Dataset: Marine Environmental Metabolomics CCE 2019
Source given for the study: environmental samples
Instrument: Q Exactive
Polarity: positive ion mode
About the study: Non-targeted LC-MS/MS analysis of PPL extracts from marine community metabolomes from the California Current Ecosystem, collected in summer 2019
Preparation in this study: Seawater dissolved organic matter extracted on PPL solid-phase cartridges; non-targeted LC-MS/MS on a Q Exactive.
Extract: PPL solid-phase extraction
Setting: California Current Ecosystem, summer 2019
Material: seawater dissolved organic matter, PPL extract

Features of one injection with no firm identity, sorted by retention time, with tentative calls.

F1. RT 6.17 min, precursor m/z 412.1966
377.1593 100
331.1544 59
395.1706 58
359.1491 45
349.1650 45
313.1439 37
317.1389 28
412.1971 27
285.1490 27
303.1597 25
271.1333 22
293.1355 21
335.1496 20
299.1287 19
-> Likely formula C20H26O8 ([M+NH4]+, ion C20H30NO8+). Estimated probability 0.98.
Peak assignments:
- m/z 412.1971 C20H30NO8+ (precursor)
- m/z 395.1706 C20H27O8+ (loss of NH3)
- m/z 359.1491 C20H23O6+ (loss of 2 H2O + NH3)
- m/z 349.1650 C19H25O6+ (loss of CH5NO2)
- m/z 335.1496 C18H23O6+ (loss of C2H7NO2)
- m/z 331.1544 C19H23O5+ (loss of CH7NO3)
- m/z 317.1389 C18H21O5+ (loss of C2H9NO3)
- m/z 313.1439 C19H21O4+ (loss of CH9NO4)
- m/z 303.1597 C18H23O4+ (loss of C2H7NO4)
- m/z 299.1287 C18H19O4+ (loss of C2H11NO4)
- m/z 285.1490 C18H21O3+ (loss of C2H9NO5)
- m/z 271.1333 C17H19O3+ (loss of C3H11NO5)

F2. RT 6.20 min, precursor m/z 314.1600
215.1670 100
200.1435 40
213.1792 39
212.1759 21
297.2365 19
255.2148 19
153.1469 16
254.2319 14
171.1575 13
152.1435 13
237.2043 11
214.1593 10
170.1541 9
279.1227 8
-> The ion is C15H24NO6+.

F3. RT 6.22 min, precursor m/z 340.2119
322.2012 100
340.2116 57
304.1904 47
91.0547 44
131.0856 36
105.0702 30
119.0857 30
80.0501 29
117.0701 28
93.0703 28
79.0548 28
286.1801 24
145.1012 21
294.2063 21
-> The ion is C18H30NO5+. Estimated probability 1.00.
Peak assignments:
- m/z 340.2116 C18H30NO5+ (precursor)
- m/z 131.0856 C10H11+
- m/z 119.0857 C9H11+
- m/z 117.0701 C9H9+
- m/z 105.0702 C8H9+
- m/z 93.0703 C7H9+
- m/z 91.0547 C7H7+
- m/z 80.0501 C5H6N+
- m/z 79.0548 C6H7+

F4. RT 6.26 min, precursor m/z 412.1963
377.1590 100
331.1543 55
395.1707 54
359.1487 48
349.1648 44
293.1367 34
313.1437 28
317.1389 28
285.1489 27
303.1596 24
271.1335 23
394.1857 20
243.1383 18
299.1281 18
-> Likely formula C20H26O8 ([M+NH4]+, ion C20H30NO8+). Estimated probability 0.97.
Peak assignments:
- m/z 395.1707 C20H27O8+ (loss of NH3)
- m/z 349.1648 C19H25O6+ (loss of CH5NO2)
- m/z 331.1543 C19H23O5+ (loss of CH7NO3)
- m/z 317.1389 C18H21O5+ (loss of C2H9NO3)
- m/z 313.1437 C19H21O4+ (loss of CH9NO4)
- m/z 303.1596 C18H23O4+ (loss of C2H7NO4)
- m/z 299.1281 C18H19O4+ (loss of C2H11NO4)
- m/z 285.1489 C18H21O3+ (loss of C2H9NO5)
- m/z 271.1335 C17H19O3+ (loss of C3H11NO5)
- m/z 243.1383 C16H19O2+ (loss of C4H11NO6)

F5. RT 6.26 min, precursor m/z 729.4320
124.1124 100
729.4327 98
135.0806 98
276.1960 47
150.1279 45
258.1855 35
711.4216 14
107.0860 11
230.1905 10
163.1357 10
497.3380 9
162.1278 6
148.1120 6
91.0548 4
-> Tentative composition C40H61N2O10+. Estimated probability 0.56.
Peak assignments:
- m/z 729.4327 C40H61N2O10+ (precursor)
- m/z 497.3380 C30H45N2O4+
- m/z 276.1960 C17H26NO2+
- m/z 258.1855 C17H24NO+
- m/z 230.1905 C16H24N+
- m/z 162.1278 C11H16N+
- m/z 150.1279 C10H16N+
- m/z 148.1120 C10H14N+
- m/z 135.0806 C9H11O+
- m/z 124.1124 C8H14N+
- m/z 107.0860 C8H11+
- m/z 91.0548 C7H7+

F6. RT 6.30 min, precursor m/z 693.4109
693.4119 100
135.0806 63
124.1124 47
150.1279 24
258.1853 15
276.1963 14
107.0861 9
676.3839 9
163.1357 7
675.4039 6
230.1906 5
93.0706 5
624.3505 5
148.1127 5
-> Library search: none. Formula candidates: C40H57N2O8+, score 0.56. Top candidate: [M+H]+ of C40H56N2O8. Assuming C40H57N2O8+: peaks explained: 675.4039 C40H55N2O7+, 276.1963 C17H26NO2+, 258.1853 C17H24NO+, 230.1906 C16H24N+, 150.1279 C10H16N+, 148.1127 C10H14N+, 135.0806 C9H11O+, 124.1124 C8H14N+, 107.0861 C8H11+, 93.0706 C7H9+.

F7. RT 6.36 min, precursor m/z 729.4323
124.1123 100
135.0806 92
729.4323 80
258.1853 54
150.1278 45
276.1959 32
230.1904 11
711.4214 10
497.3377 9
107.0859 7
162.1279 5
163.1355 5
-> Tentative composition C40H61N2O10+. Estimated probability 0.56.
Peak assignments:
- m/z 729.4323 C40H61N2O10+ (precursor)
- m/z 497.3377 C30H45N2O4+
- m/z 276.1959 C17H26NO2+
- m/z 258.1853 C17H24NO+
- m/z 230.1904 C16H24N+
- m/z 162.1279 C11H16N+
- m/z 150.1278 C10H16N+
- m/z 135.0806 C9H11O+
- m/z 124.1123 C8H14N+
- m/z 107.0859 C8H11+

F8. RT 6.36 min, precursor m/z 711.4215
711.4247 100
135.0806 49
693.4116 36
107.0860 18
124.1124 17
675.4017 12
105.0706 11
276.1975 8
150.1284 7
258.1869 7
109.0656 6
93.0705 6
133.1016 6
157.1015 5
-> Tentative composition C40H59N2O9+. Estimated probability 0.58.
Peak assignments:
- m/z 711.4247 C40H59N2O9+ (precursor)
- m/z 693.4116 C40H57N2O8+ (loss of H2O)
- m/z 675.4017 C40H55N2O7+ (loss of 2 H2O)
- m/z 276.1975 C17H26NO2+
- m/z 258.1869 C17H24NO+
- m/z 157.1015 C12H13+
- m/z 150.1284 C10H16N+
- m/z 135.0806 C9H11O+
- m/z 124.1124 C8H14N+
- m/z 109.0656 C7H9O+
- m/z 107.0860 C8H11+
- m/z 105.0706 C8H9+
- m/z 93.0705 C7H9+
